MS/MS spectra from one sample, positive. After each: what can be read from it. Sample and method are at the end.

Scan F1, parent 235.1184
70.0658 10 C4H8N+ pyrrolinium (proline/pyrrolidine immonium)
82.0519 15
83.0592 20 C4H7N2+ (*Cc1cnc[nH]1)
92.0514 8
93.0434 17 C5H5N2+ loss of C6H10N2O2
100.1127 26
110.0713 84 C5H8N3+ histidine immonium
120.0443 32
130.0652 14 C9H8N+ loss of C2H7N3O2
158.0603 17 C10H8NO+ loss of CH7N3O
159.0680 9
164.0701 7 C9H10NO2+ loss of C2H5N3
217.1097 9
235.1181 100 C11H15N4O2+ precursor
Annotation: Likely Cyclo(his-pro), O=C1C(Cc2cnc[nH]2)N=C(O)C2CCCN12 (C11H14N4O2, [M+H]+). Confidence 0.75. tR 32 s.
Chance of each structure for C11H14N4O2 [M+H]+: Cyclo(his-pro), O=C1C(Cc2cnc[nH]2)N=C(O)C2CCCN12, p=75% | none of these, p=25%

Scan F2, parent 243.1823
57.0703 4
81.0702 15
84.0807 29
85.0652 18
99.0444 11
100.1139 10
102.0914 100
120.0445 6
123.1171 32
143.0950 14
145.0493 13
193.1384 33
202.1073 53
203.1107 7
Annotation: Small ions: 123.1171 C9H15+, 102.0914 C5H12NO+, 84.0807 C5H10N+, 81.0702 C6H9+. Often a marker: 84.0807 (lysine or pipecolate immonium); isomers are possible. tR 33 s.

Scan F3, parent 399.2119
72.0808 3
92.0495 3
100.1120 77 C6H14N+
101.1153 3
120.0443 100
121.0477 5
164.0706 16 C9H10NO2+
282.0969 94 C13H16NO6+ loss of C6H15NO
283.1008 10
326.1228 12 C15H20NO7+ loss of C4H11N
399.2118 74 C19H31N2O7+ precursor
Annotation: Tentatively CCN(CC)CCOC(=O)c1ccc(NC2OC(CO)C(O)C(O)C2O)cc1 (C19H30N2O7, [M+H]+). Class: Benzene and substituted derivatives. Confidence 0.68. tR 33 s.
Chance of each structure for C19H30N2O7 [M+H]+: CCN(CC)CCOC(=O)c1ccc(NC2OC(CO)C(O)C(O)C2O)cc1, p=68% | none of these, p=32%

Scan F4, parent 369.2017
100.1122 43 C6H14N+ (*CCN(CC)CC)
120.0446 11
146.0241 6
163.0631 3
192.0660 9 C10H10NO3+ loss of C8H19NO3
234.0756 4
252.0866 100 C12H14NO5+ (*C(=O)c1ccc(NC2OCC(O)C(O)C2O)cc1)
253.0900 10
296.1130 9 C14H18NO6+ (*CCOC(=O)c1ccc(NC2OCC(O)C(O)C2O)cc1)
369.2021 20 C18H29N2O6+ precursor
Annotation: Likely CCN(CC)CCOC(=O)c1ccc(NC2OCC(O)C(O)C2O)cc1 (C18H28N2O6, [M+H]+). Class: Benzene and substituted derivatives. Confidence 0.71. tR 74 s.
Chance of each structure for C18H28N2O6 [M+H]+: CCN(CC)CCOC(=O)c1ccc(NC2OCC(O)C(O)C2O)cc1, p=71% | none of these, p=29%

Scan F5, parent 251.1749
92.0495 16 C6H6N+ loss of C8H17NO2
100.1119 6 C6H14N+ loss of C8H9NO2
120.0445 75
121.0481 4
136.0396 8 C7H6NO2+ loss of C7H17N
164.0708 100 C9H10NO2+ loss of C5H13N
165.0740 8
Annotation: C14H23N2O2+; most likely C14H22N2O2 as [M+H]+. No structure assigned. Confidence 0.87. tR 75 s.
Chance of each structure: naepaine, CCCCCNCCOC(=O)c1ccc(N)cc1 as [M+H]+, p=49% | 2-(4-aminobenzoyl)oxyethyl-diethyl-methylazanium, CC[N+](C)(CC)CCOC(=O)c1ccc(N)cc1 as [M]+, p=12% | CC[N+](C)(CC)CCOC(=O)c1cccc(N)c1 as [M]+ (in silico), p=4% | none of these, p=35%

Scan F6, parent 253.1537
92.0492 12 C6H6N+ loss of C7H15NO3
116.1066 5 C6H14NO+ loss of C7H7NO2
120.0441 62
121.0474 3
164.0701 100 C9H10NO2+ loss of C4H11NO
165.0732 8
Annotation: C13H21N2O3+; most likely C13H20N2O3 as [M+H]+. No structure assigned. Class: Benzene and substituted derivatives. Confidence 0.72. tR 185 s.
Chance of each structure for C13H20N2O3 [M+H]+: 2-(4-aminobenzoyl)oxy-N,N-diethylethanamine oxide, CC[N+]([O-])(CC)CCOC(=O)c1ccc(N)cc1 (in silico), p=7% | 2-[ethyl(2-hydroxyethyl)amino]ethyl 4-aminobenzoate, CCN(CCO)CCOC(=O)c1ccc(N)cc1, p=4% | none of these, p=89%

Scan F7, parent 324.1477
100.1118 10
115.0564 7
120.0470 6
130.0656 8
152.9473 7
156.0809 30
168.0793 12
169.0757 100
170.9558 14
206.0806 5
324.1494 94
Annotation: Small ions: 156.0809 C11H10N+, 130.0656 C9H8N+, 100.1118 C6H14N+. tR 186 s.

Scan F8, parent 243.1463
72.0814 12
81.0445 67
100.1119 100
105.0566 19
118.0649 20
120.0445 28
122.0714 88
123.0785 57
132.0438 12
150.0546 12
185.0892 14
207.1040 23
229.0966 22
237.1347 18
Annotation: Small ions: 118.0649 C8H8N+, 100.1119 C6H14N+, 81.0445 C4H5N2+, 72.0814 C4H10N+. Tentative formulas, best first: C15H19N2O+ (74% of fragment height). tR 199 s.

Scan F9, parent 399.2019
100.1121 86 C6H14N+
101.1156 9
107.0620 6
120.0442 59
135.0554 17 C7H7N2O+
163.0499 14 C8H7N2O2+
164.0715 6
282.0867 100 C15H12N3O3+ loss of C6H15NO
283.0905 11
326.1157 10
399.2053 16
Annotation: C21H27N4O4+; most likely C21H26N4O4 as [M+H]+. No structure assigned. Class: Benzene and substituted derivatives. Confidence 0.81. tR 201 s.
Chance of each structure for C21H26N4O4 [M+H]+: CCN(CC)CCOC(=O)c1ccc(NC(=O)C2CCc3nccc(=O)n32)cc1 (in silico), p=11% | none of these, p=89%

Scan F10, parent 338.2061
72.0797 4 C4H10N+
92.0498 6 C6H6N+
100.1117 64 C6H14N+
101.1150 3
120.0443 100
121.0479 5
132.0436 3
146.0598 9 C9H8NO+ loss of C8H20N2O3
164.0715 5
190.0847 7 C11H12NO2+ loss of C6H16N2O2
221.0920 50 C11H13N2O3+ loss of C6H15NO
263.1752 7 C15H23N2O2+ loss of C2H5NO2
265.1169 4
338.2057 7 C17H28N3O4+ precursor
Annotation: C17H28N3O4+; most likely C17H27N3O4 as [M+H]+. No structure assigned. Confidence 0.78. tR 202 s.

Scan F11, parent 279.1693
92.0491 14 C6H6N+ loss of C9H17NO3
100.1118 89 C6H14N+ loss of C9H9NO3
101.1154 5
120.0441 100
121.0282 7 C7H5O2+ loss of C8H18N2O
121.0464 5
162.0545 39 C9H8NO2+ loss of C6H15NO
164.0705 7 C9H10NO2+ loss of C6H13NO
206.0803 55 C11H12NO3+ loss of C4H11N
207.0841 6
279.1698 10 C15H23N2O3+ precursor
Annotation: Tentatively 2-(diethylamino)ethyl 4-acetamidobenzoate, CCN(CC)CCOC(=O)c1ccc(NC(C)=O)cc1 (C15H22N2O3, [M+H]+). Class: Benzene and substituted derivatives. Confidence 0.55. tR 203 s.
Chance of each structure for C15H22N2O3 [M+H]+: 2-(diethylamino)ethyl 4-acetamidobenzoate, CCN(CC)CCOC(=O)c1ccc(NC(C)=O)cc1, p=55% | none of these, p=45%

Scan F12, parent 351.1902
72.0806 3
100.1119 74 C6H14N+
101.1158 3
120.0438 5
146.0238 19
162.0540 5 C9H8NO2+ loss of C9H19NO3
192.0649 25 C10H10NO3+ loss of C8H17NO2
234.0752 100 C12H12NO4+ loss of C6H15NO
235.0787 5
278.1016 22 C14H16NO5+ loss of C4H11N
351.1903 39 C18H27N2O5+ precursor
Annotation: Tentatively CCN(CC)CCOC(=O)c1ccc(NC(=O)CCC(=O)OC)cc1 or a related isomer (C18H26N2O5, [M+H]+). Class: Benzene and substituted derivatives. Confidence 0.51. tR 203 s.

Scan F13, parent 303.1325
115.0541 7 C9H7+ loss of C7H12N2O4
182.0841 4
195.0909 100 C13H11N2+ loss of C3H8O4
196.0948 11
206.0851 6
207.0905 6 C14H11N2+ loss of C2H8O4
285.1221 81 C16H17N2O3+ loss of H2O
286.1258 7
303.1326 36 C16H19N2O4+ precursor
Annotation: Tentatively Aspergillspin B, OCC(O)C(O)CC(O)c1nccc2c1[nH]c1ccccc12 (C16H18N2O4, [M+H]+). Class: Harmala alkaloids. Confidence 0.61. tR 207 s.
Chance of each structure for C16H18N2O4 [M+H]+: Aspergillspin B, OCC(O)C(O)CC(O)c1nccc2c1[nH]c1ccccc12, p=61% | none of these, p=39%

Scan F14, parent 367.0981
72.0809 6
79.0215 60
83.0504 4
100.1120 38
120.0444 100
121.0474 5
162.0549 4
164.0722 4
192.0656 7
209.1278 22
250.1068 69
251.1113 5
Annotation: Small ions: 100.1120 C6H14N+, 72.0809 C4H10N+. tR 209 s.

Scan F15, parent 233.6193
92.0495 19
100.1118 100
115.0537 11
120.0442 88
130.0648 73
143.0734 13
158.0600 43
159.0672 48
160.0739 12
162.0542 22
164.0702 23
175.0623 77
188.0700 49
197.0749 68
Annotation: No annotation. tR 209 s.

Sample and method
Acquired on: ESI-qQTOF Impact II
Medium: A1 medium
Run type: medium control
Data set: Streptomyces sp. BRA-346 ChemicalElicitation
